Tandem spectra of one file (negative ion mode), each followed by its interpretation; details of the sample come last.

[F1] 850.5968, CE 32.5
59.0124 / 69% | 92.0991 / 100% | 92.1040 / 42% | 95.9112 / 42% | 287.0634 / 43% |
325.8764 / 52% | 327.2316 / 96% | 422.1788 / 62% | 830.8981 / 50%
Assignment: Best ion formula, uncertain: C48H85NO9P-. A better scan would help confirm this. Much of the strong signal is not assigned to this ion. Retention time: 3.2 min.

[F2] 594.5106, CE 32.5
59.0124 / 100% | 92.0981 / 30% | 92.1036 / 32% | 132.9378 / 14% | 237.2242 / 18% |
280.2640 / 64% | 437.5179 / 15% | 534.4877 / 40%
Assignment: Best ion formula, uncertain: C36H68NO5-. A better scan would help confirm this. Retention time: 3.2 min.

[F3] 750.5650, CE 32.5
92.0978 / 25% | 121.0007 / 11% | 227.2011 / 100% C14H27O2- | 255.2330 / 22% C16H31O2- | 465.2772 / 10% |
680.6844 / 11%
Assignment: Best ion formula, uncertain: C40H81NO9P-. Confidence 0.72. Retention time: 3.2 min.

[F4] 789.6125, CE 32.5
59.0123 / 8% | 78.9576 / 100% | 96.9686 / 5% H2O4P- | 152.9948 / 36% | 168.0423 / 66% C4H11NO4P- |
281.2487 / 29% C18H33O2- | 282.2518 / 20% | 283.2648 / 43% C18H35O2- | 284.2690 / 29% | 419.2593 / 12% C28H35O3- |
420.2620 / 13% C23H36N2O5-• | 438.2686 / 5% | 702.5180 / 6% | 715.5768 / 66% C40H80N2O6P-
Assignment: Composition C43H86N2O8P-; not identified further. Class: Sphingolipids. Confidence 0.97. The spectrum may be mixed. Retention time: 3.2 min.

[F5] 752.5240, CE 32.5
92.0993 / 47% | 269.2477 / 62% C17H33O2- | 303.1770 / 14% | 303.2333 / 100% C20H31O2- | 585.3108 / 11% |
640.3057 / 14% | 669.2495 / 11%
Assignment: Ion C42H75NO8P-, likely [M-H]- of C42H76NO8P; structure open. Class: Glycerophospholipids. A better scan would help confirm this. Confidence 0.93. Retention time: 3.3 min.

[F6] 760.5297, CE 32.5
78.9576 / 27% | 92.1006 / 76% | 140.0109 / 22% C2H7NO4P- | 154.0512 / 19% C7H8NO3- | 167.8212 / 18% |
169.8227 / 23% | 196.0384 / 20% C5H11NO5P- | 283.2438 / 50% C21H31- | 327.2331 / 100% C22H31O2- | 385.0736 / 19% |
393.9329 / 18%
Assignment: Best ion formula, uncertain: C44H75NO7P-. Retention time: 3.3 min.

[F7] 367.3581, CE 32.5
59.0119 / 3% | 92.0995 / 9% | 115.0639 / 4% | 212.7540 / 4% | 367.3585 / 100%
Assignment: Best ion formula, uncertain: C24H47O2-. May be an in-source fragment. Retention time: 3.3 min.

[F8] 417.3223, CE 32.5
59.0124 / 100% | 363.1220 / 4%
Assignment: Best ion formula, uncertain: C23H45O6-. Retention time: 3.3 min.

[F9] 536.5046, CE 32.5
59.0123 / 8% | 61.9869 / 9% | 92.1026 / 22% | 101.9104 / 6% | 153.8136 / 6% |
164.1810 / 6% | 199.9809 / 6% | 237.2223 / 63% C16H29O- | 254.2491 / 25% C16H32NO- | 255.2328 / 15% C16H31O2- |
263.2382 / 15% C18H31O- | 280.2648 / 100% C18H34NO- | 296.2605 / 15% | 308.2936 / 6% | 425.1809 / 7% |
455.2030 / 7% | 488.4828 / 7% C33H62NO- | 506.4895 / 11% | 536.5048 / 34% C34H66NO3- precursor
Assignment: A weak lead: Cer 34:1;O2, C34H67NO3, [M-H]-. Confidence 0.58. Retention time: 3.3 min.

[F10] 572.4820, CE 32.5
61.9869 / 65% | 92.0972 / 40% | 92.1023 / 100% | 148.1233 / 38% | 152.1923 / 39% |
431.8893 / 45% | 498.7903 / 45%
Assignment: Composition C34H67ClNO3-; not identified further. This ion alone may not settle the call. Much of the strong signal is not assigned to this ion. Retention time: 3.3 min.

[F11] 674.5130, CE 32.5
92.0998 / 33% | 134.9663 / 7% | 181.7879 / 7% | 227.2015 / 18% C14H27O2- | 255.2330 / 100% C16H31O2- |
263.1599 / 7%
Assignment: Probably PE O-32:1, C37H74NO7P, as [M-H]-. Confidence 0.81. Retention time: 3.3 min.

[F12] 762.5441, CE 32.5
78.9576 / 78% | 92.0965 / 35% | 92.1025 / 43% | 168.0421 / 34% C4H11NO4P- | 196.0376 / 24% C5H11NO5P- |
230.1503 / 21% | 255.2329 / 70% C16H31O2- | 285.2592 / 21% C21H33- | 327.2325 / 34% C22H31O2- | 329.2485 / 100% C22H33O2- |
626.6851 / 21% | 688.5518 / 47%
Assignment: Ion C44H77NO7P-, likely [M-H]- of C44H78NO7P; structure open. Class: Glycerophospholipids. Confidence 0.91. Retention time: 3.3 min.

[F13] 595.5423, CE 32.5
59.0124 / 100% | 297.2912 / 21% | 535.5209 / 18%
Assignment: Ion C36H71N2O4-, likely [M+CH3COO]- of C34H68N2O2; structure open. Retention time: 3.4 min.

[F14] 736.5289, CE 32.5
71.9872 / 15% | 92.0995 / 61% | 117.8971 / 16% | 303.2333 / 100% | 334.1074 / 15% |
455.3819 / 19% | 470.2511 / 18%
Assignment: Probably PC O-34:5, C42H76NO7P, as [M-H]-. Retention time: 3.4 min.

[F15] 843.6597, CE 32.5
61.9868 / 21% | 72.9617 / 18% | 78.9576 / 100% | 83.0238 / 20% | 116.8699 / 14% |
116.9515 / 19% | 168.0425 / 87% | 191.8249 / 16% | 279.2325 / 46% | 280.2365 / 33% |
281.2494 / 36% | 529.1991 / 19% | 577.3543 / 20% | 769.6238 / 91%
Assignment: Composition C47H92N2O8P-; not identified further. Retention time: 3.4 min.

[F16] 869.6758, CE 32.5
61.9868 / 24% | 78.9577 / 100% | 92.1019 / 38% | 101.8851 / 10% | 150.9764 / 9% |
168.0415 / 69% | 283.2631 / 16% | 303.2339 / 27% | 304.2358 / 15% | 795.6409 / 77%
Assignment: Composition C49H94N2O8P-; not identified further. Retention time: 3.4 min.

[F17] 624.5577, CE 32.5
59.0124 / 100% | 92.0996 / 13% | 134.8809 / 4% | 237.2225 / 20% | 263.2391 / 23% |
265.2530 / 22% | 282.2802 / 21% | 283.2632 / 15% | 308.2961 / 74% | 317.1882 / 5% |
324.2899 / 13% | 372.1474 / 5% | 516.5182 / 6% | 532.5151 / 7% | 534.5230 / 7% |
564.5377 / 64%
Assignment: Composition C38H74NO5-; not identified further. Retention time: 3.4 min.

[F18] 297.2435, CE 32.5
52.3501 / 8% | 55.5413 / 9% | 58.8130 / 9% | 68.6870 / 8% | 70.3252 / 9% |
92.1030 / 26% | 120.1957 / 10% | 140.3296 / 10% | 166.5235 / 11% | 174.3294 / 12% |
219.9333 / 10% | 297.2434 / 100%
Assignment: Best ion formula, uncertain: C18H33O3-. A better scan would help confirm this. Retention time: 3.4 min.

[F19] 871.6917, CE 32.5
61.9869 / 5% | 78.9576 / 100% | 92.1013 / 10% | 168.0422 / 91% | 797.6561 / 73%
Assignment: Ion C49H96N2O8P-, likely [M+CH3COO]- of C47H93N2O6P; structure open. Retention time: 3.4 min.

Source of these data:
Organism: Homo sapiens
Mass spectrometer: Thermo Q Exactive Orbitrap
Preparation in this study: Frozen cell pellets extracted with cold methanol (2 million cells/mL), vortexed 30 min at 4 C, centrifuged. Reversed-phase C18 UHPLC on Q Exactive Orbitrap, positive and negative ion modes, full MS 125-1500 m/z plus top 10 MS2.
Method: negative ion mode, C18 reversed phase
Material: melanoma cells
Strain: A375
Extract: methanol
Run details: chromatography: Reversed phase; Phenomenex Kinetex C18 (30 x 2.1mm,1.7 um)
Dataset: Ranolazine induced metabolic rewiring improves melanoma responses to targeted therapy and immunotherapy - lipidomics
Repository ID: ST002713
